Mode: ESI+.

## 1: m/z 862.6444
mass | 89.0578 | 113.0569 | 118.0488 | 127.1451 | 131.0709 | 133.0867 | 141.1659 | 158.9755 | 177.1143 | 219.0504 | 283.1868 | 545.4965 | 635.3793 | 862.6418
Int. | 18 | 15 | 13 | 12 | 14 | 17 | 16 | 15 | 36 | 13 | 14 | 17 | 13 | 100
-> By mass alone: 118.0488 C4H8NO3+, 89.0578 C4H9O2+. Often a marker: 89.0578 (polyethylene glycol unit); isomers are possible. RT 450 s.

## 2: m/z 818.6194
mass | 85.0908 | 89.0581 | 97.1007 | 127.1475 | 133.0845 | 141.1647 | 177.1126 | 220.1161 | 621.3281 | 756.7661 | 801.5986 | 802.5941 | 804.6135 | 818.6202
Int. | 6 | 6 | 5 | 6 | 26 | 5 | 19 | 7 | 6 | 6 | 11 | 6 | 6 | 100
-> Losses from the precursor: NH3 to 801.5986. By mass alone: 141.1647 C10H21+, 127.1475 C9H19+, 97.1007 C7H13+, 89.0581 C4H9O2+. Often a marker: 89.0581 (polyethylene glycol unit); isomers are possible. RT 451 s.

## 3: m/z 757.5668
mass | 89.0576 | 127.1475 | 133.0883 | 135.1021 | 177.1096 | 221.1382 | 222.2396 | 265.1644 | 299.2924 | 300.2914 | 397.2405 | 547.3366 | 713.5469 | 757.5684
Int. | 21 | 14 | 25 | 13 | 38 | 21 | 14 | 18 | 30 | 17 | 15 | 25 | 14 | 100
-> Tentative composition C39H81O13+. This scan alone may not settle the call. RT 452 s.

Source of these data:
Source: Homo sapiens
Instrument: maXis
Sample metadata: method: reverse phase C18, positive ESI, Maxis Impact II; time: Week 9; clinical group: healthy; material: skin swab, lower back
Project: Lululemon clothes study
Tags: clothes, beauty
